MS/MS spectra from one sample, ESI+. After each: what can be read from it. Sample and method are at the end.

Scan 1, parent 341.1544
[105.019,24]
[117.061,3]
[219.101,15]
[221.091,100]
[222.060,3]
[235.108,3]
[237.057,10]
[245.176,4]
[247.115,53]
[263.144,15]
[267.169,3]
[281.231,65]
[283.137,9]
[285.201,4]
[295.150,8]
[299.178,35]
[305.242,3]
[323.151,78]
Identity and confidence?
Ion formula probably C24H21O2+. This scan alone may not settle the call. Much of the strong signal is not assigned to this ion. Observed at 15.5 min.

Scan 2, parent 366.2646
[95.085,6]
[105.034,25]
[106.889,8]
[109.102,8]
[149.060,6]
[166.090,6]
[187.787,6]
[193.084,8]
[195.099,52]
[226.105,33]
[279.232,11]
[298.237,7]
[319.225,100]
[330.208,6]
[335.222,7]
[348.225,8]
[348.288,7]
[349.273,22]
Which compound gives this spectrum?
Small ions: 109.102 C8H13+, 95.085 C7H11+. Observed at 15.6 min.

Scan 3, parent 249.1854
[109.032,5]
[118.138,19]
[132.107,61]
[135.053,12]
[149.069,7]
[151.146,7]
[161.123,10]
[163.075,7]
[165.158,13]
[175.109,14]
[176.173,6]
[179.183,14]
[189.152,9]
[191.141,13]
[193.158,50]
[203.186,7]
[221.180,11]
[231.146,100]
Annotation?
Composition C16H25O2+; not identified further. This scan alone may not settle the call. Much of the strong signal is not assigned to this ion. Observed at 15.6 min.

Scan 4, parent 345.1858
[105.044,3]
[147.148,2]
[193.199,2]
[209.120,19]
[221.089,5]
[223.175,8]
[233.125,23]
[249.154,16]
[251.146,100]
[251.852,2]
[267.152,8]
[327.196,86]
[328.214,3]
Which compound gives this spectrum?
Ion formula probably C24H25O2+. This scan alone may not settle the call. Much of the strong signal is not assigned to this ion. Observed at 15.7 min.

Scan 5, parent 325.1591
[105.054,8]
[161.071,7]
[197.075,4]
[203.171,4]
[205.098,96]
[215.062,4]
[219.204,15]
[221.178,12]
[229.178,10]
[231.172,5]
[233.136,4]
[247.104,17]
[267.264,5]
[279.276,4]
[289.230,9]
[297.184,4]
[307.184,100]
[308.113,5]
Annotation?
Composition C24H21O+; not identified further. This scan alone may not settle the call. Much of the strong signal is not assigned to this ion. Observed at 15.8 min.

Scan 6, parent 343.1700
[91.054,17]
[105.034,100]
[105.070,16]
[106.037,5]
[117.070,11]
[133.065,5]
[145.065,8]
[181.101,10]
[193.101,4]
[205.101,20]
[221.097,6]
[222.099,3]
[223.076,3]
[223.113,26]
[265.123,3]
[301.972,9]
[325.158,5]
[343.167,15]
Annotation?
Ion C24H23O2+, likely [M+H]+ of C24H22O2; structure open. Estimated probability 0.74. Observed at 15.9 min.
Annotated peaks: 91.054 C7H7+ | 105.034 C7H5O+ | 105.070 C8H9+ | 117.070 C9H9+ | 133.065 C9H9O+ | 145.065 C10H9O+ (loss of C14H14O) | 181.101 C14H13+ (loss of C10H10O2) | 205.101 C16H13+ (loss of C8H10O2) | 221.097 C16H13O+ (loss of C8H10O) | 223.113 C16H15O+ (loss of C8H8O) | 325.158 C24H21O+ (loss of H2O) | 343.167 C24H23O2+ (precursor)
Candidates for C24H22O2 [M+H]+, with the chance of each: 1,3,6-triphenylhexane-1,6-dione, O=C(CCC(CC(=O)c1ccccc1)c1ccccc1)c1ccccc1, p=0.09 | O=C(CC(C(=O)CCc1ccccc1)c1ccccc1)c1ccccc1 (in silico), p=0.05 | not listed, p=0.86

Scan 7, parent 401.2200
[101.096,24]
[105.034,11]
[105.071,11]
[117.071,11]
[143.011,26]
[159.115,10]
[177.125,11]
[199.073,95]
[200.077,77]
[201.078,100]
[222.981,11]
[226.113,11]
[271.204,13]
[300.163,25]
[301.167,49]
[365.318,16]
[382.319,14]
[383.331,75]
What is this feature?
Small ions: 117.071 C9H9+, 105.071 C8H9+. Observed at 16.1 min.

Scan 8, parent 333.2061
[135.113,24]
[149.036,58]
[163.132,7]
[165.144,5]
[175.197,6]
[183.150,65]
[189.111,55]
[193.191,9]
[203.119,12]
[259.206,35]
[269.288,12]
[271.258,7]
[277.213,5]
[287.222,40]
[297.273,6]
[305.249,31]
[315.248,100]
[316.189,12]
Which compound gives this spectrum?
Composition C20H29O4+; not identified further. This scan alone may not settle the call. Much of the strong signal is not assigned to this ion. Observed at 16.2 min.

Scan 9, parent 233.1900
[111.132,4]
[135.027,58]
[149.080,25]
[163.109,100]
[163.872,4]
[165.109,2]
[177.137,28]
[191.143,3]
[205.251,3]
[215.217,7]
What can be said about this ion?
Composition C16H25O+; not identified further. This scan alone may not settle the call. Much of the strong signal is not assigned to this ion. Observed at 16.4 min.

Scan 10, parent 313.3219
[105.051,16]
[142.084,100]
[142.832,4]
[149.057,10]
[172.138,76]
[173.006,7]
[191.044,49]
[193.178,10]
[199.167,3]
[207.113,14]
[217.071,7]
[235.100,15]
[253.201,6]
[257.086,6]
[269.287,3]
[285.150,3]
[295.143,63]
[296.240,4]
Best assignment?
Composition C19H41N2O+; not identified further. This scan alone may not settle the call. Observed at 16.5 min.

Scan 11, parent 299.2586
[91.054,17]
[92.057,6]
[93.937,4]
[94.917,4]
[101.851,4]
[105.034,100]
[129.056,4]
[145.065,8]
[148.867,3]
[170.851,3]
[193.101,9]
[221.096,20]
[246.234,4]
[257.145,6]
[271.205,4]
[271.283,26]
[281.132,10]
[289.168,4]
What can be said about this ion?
Ion formula probably C18H35O3+. This ion alone may not settle the call. Observed at 16.6 min.

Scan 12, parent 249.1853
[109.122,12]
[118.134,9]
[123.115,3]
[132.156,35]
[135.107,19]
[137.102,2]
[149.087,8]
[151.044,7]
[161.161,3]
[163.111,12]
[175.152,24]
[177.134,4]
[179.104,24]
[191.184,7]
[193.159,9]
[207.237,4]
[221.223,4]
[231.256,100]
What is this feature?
Composition C16H25O2+; not identified further. This scan alone may not settle the call. Much of the strong signal is not assigned to this ion. Observed at 16.6 min.

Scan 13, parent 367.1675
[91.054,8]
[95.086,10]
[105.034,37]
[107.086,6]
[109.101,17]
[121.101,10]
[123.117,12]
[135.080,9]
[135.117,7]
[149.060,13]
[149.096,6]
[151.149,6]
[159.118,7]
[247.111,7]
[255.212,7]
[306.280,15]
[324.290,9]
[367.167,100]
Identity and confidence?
Ion formula probably C24H24NaO2+. This ion alone may not settle the call. Estimated probability 0.51. Observed at 16.6 min.
Annotated peaks: 91.054 C7H7+ | 95.086 C7H11+ | 105.034 C7H5O+ | 107.086 C8H11+ | 109.101 C8H13+ | 121.101 C9H13+ | 123.117 C9H15+ | 135.080 C9H11O+ | 135.117 C10H15+ | 149.060 C9H9O2+ | 149.096 C10H13O+ | 159.118 C12H15+ | 247.111 C18H15O+ (loss of C6H9NaO) | 367.167 C24H24NaO2+ (precursor)

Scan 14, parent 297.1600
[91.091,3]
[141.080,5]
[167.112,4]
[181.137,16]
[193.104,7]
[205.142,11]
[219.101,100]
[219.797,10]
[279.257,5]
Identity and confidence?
Candidate ion formulas, none certain: C16H26O3P+, score 0.11. Observed at 16.7 min.

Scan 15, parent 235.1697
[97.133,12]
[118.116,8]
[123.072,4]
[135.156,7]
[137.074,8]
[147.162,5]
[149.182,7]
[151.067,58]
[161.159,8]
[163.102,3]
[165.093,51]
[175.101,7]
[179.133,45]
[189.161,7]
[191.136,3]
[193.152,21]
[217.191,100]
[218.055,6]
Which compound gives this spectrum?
Composition C15H23O2+; not identified further. This scan alone may not settle the call. Much of the strong signal is not assigned to this ion. Observed at 16.7 min.

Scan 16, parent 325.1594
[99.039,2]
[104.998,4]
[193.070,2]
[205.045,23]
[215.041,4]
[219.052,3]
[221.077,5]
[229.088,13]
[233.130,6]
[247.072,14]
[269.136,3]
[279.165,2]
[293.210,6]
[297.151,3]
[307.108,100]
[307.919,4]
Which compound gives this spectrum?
Composition C24H21O+; not identified further. This scan alone may not settle the call. Much of the strong signal is not assigned to this ion. Observed at 16.8 min.

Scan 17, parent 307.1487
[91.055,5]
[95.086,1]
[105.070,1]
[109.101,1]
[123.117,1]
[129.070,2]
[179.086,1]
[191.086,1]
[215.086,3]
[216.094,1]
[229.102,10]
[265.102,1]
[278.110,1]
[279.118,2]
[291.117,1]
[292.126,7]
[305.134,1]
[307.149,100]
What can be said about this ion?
Ion formula probably C24H19+. Estimated probability 0.82. Observed at 16.8 min.
Annotated peaks: 91.055 C7H7+ | 105.070 C8H9+ | 129.070 C10H9+ (loss of C14H10) | 179.086 C14H11+ (loss of C10H8) | 191.086 C15H11+ (loss of C9H8) | 215.086 C17H11+ (loss of C7H8) | 216.094 C17H12+• | 229.102 C18H13+ (loss of C6H6) | 265.102 C21H13+ (loss of C3H6) | 279.118 C22H15+ (loss of C2H4) | 291.117 C23H15+ (loss of CH4) | 292.126 C23H16+• | 307.149 C24H19+ (precursor)

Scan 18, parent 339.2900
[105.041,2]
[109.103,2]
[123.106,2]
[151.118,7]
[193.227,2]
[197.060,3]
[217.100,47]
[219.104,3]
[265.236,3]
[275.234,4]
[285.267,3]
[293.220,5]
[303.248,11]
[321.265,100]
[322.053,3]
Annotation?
Composition C21H39O3+; not identified further. This scan alone may not settle the call. Much of the strong signal is not assigned to this ion. Observed at 16.9 min.

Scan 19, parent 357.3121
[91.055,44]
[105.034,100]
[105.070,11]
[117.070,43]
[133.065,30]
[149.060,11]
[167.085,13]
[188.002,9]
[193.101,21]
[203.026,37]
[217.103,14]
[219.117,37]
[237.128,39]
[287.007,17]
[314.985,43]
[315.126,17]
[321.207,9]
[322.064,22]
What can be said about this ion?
Candidate ion formulas, none certain: C20H41N2O3+, score 0.14. Small ions: 117.070 C9H9+, 105.070 C8H9+, 91.055 C7H7+. Observed at 16.9 min.

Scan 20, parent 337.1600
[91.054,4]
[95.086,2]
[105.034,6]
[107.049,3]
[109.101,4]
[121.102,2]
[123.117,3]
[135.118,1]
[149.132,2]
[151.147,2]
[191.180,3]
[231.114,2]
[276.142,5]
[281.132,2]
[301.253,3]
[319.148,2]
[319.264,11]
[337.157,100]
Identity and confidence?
Small ions: 151.147 C11H19+, 149.132 C11H17+, 135.118 C10H15+, 123.117 C9H15+, 121.102 C9H13+, 109.101 C8H13+, 95.086 C7H11+, 91.054 C7H7+. Observed at 16.9 min.

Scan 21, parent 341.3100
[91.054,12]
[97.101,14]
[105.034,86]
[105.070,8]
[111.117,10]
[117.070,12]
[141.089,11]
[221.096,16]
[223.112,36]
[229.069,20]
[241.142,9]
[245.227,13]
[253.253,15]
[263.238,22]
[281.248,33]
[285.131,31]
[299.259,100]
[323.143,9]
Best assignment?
Small ions: 117.070 C9H9+, 111.117 C8H15+, 105.070 C8H9+, 97.101 C7H13+, 91.054 C7H7+. Observed at 17.0 min.

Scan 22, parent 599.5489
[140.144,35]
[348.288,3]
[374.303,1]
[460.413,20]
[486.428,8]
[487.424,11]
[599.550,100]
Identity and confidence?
Ion C35H67N8+, likely [M+H]+ of C35H66N8; structure open. Likely class: Organonitrogen compounds. Estimated probability 0.88. Observed at 17.2 min.
Annotated peaks: 140.144 C9H18N+ | 348.288 C18H34N7+ | 460.413 C26H50N7+ (loss of C9H17N) | 486.428 C28H52N7+ (loss of C7H15N) | 487.424 C27H51N8+ (loss of C8H16) | 599.550 C35H67N8+ (precursor)
Candidates for C35H66N8 [M+H]+, with the chance of each: CC(C)(C)CC(C)(C)Nc1nc2nc(n1)N(C1CC(C)(C)NC(C)(C)C1)CCCCCCN2C1CC(C)(C)NC(C)(C)C1, p=0.25 | Cc1nc(NC2CCCCC2)nc(N(CCCCCCN(C)C2CC(C)(C)NC(C)(C)C2)C2CC(C)(C)NC(C)(C)C2)n1, p=0.06 | not listed, p=0.69

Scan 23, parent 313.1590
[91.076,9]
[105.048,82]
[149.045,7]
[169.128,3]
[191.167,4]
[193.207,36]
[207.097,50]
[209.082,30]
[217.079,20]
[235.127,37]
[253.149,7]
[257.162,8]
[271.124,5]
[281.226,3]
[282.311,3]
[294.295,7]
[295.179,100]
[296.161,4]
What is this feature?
Composition C23H21O+; not identified further. This scan alone may not settle the call. Much of the strong signal is not assigned to this ion. Observed at 17.5 min.

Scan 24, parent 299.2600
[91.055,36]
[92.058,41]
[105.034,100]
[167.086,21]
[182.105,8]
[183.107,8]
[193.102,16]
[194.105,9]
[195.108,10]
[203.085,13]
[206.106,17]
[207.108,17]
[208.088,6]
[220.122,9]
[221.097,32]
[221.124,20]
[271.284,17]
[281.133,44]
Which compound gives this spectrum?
Small ions: 91.055 C7H7+. Observed at 17.6 min.

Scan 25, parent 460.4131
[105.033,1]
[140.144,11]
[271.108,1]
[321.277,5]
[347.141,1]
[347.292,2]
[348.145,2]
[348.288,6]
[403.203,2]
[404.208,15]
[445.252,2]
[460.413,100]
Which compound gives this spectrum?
Ion formula probably C28H55NNaO2+. Estimated probability 0.52. Observed at 17.7 min.
Annotated peaks: 140.144 C9H18N+ | 321.277 C19H38NaO2+ (loss of C9H17N) | 347.292 C21H40NaO2+ (loss of C7H15N) | 348.288 C20H39NNaO2+ (loss of C8H16) | 460.413 C28H55NNaO2+ (precursor)
Candidates for C28H55NO2 [M+Na]+, with the chance of each: (2,2,6,6-tetramethylpiperidin-4-yl) nonadecanoate, CCCCCCCCCCCCCCCCCCC(=O)OC1CC(C)(C)NC(C)(C)C1, p=0.47 | not listed, p=0.53

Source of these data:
Species: Homo sapiens
Instrument: LTQ Orbitrap Velos
Study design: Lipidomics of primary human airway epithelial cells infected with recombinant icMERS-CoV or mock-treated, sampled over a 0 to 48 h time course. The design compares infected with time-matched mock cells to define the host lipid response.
Preparation in this study: MPLEx chloroform/methanol extraction of cells; lipid (organic) phase dried and analysed by reversed-phase LC-MS/MS on LTQ Orbitrap Velos, positive mode, HSS T3 column.
Extract: MPLEx chloroform/methanol, lipid phase
Method: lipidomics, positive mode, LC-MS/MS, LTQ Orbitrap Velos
Time: 0 h
Material: primary human airway epithelial cells
Treatment: mock infection
Dataset: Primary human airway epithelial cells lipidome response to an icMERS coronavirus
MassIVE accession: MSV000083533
